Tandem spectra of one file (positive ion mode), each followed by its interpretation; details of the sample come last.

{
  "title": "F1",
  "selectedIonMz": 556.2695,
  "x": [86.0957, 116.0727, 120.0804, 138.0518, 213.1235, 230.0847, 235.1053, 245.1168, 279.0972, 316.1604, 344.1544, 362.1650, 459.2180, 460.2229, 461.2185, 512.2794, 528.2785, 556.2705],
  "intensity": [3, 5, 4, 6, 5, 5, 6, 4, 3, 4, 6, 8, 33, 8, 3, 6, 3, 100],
  "ion": ["C5H12N+", "", "C8H10N+", "", "", "C5H13N5NaO4+", "", "", "", "", "", "", "", "", "", "C25H39N5NaO5+", "C25H39N5NaO6+", "precursor"]
}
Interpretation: Likely formula C26H39N5O7 ([M+Na]+, ion C26H39N5NaO7+). This ion alone may not settle the call. Observed at 195 s.

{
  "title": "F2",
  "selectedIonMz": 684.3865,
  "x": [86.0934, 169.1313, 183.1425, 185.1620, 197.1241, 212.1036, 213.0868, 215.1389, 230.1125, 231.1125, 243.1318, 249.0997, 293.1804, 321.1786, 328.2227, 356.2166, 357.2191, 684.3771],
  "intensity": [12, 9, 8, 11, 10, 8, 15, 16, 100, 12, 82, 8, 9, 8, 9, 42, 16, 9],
  "ion": ["", "", "", "", "C5H17N4O4+", "C9H14N3O3+", "", "C10H19N2O3+", "", "C13H15N2O2+", "", "", "C11H25N4O5+", "", "", "", "", ""]
}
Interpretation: Likely formula C31H53N7O10 ([M+H]+, ion C31H54N7O10+). Likely class: Carboxylic acids and derivatives. Observed at 200 s.

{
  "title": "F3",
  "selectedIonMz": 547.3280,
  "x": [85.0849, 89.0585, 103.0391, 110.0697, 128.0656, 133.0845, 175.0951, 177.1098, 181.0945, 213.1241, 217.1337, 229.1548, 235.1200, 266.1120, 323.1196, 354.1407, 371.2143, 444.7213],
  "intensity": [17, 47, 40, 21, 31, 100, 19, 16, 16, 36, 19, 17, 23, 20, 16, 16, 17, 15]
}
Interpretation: Ion formula C24H51O13+; adduct and structure open. This scan alone may not settle the call. Some main peaks are unassigned, so the spectrum may be mixed. Observed at 202 s.

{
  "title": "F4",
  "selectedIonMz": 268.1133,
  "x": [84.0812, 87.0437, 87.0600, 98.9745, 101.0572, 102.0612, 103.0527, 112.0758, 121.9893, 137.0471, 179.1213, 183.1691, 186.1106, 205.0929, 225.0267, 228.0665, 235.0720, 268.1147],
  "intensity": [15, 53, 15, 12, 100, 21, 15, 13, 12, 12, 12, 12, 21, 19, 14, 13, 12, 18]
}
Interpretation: By mass alone: 87.0437 C4H7O2+, 84.0812 C5H10N+. No formula scored well. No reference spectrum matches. Observed at 206 s.

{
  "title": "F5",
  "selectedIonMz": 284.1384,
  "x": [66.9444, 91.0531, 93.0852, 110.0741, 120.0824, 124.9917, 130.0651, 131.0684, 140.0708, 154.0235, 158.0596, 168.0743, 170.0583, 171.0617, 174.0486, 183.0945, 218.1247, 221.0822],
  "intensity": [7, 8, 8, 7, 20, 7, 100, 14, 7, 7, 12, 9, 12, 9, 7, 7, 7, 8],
  "ion": ["", "C7H7+", "", "", "C8H10N+", "", "C9H8N+", "", "C7H10NO2+", "", "C10H8NO+", "", "C11H8NO+", "", "", "", "", ""]
}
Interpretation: Likely formula C16H17N3O2 ([M+H]+, ion C16H18N3O2+). Observed at 214 s.
Ranked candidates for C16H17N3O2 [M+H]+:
cyclo(L-Trp-L-Pro), O=C1NC(Cc2c[nH]c3ccccc23)C(=O)N2CCCC12, p=34%
something else, p=66%

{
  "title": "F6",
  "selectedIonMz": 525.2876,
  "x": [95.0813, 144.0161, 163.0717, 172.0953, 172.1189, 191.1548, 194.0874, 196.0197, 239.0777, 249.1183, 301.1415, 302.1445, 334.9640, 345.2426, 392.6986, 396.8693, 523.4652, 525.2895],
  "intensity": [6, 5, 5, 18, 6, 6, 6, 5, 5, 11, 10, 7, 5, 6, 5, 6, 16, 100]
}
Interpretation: No formula scored well. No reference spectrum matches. Observed at 437 s.

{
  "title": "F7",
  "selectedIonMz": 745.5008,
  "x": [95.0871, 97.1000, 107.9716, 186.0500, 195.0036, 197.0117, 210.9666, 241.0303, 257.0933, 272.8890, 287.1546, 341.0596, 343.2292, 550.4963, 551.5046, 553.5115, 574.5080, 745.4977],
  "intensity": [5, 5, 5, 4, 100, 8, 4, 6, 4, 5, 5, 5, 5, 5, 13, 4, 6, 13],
  "ion": ["C7H11+", "C7H13+", "", "", "", "", "", "", "", "", "", "", "C22H31O3+", "", "", "", "", "precursor"]
}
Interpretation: Likely formula C38H75O10P ([M+Na]+, ion C38H75NaO10P+). Likely class: Glycerophospholipids. Observed at 463 s.

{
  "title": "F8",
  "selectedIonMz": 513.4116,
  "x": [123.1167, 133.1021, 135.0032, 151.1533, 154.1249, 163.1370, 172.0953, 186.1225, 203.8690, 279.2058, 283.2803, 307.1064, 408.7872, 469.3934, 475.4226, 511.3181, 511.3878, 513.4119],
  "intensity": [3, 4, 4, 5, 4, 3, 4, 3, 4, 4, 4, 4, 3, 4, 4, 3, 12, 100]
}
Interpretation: No formula scored well. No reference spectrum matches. Observed at 584 s.

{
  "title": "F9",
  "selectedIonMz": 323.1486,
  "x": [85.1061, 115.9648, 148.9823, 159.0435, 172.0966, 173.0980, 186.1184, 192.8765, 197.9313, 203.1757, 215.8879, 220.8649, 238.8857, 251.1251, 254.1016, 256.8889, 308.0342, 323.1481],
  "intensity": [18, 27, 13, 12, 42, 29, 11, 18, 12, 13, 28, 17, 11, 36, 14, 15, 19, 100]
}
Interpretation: No formula scored well. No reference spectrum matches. Observed at 722 s.

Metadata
Source given for the study: environmental samples
Instrument: maXis
Preparation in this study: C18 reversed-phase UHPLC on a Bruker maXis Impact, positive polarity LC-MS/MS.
Setting: cave
Material: bacterial isolate
Title: Cave Bacteria Metabolic Profiling
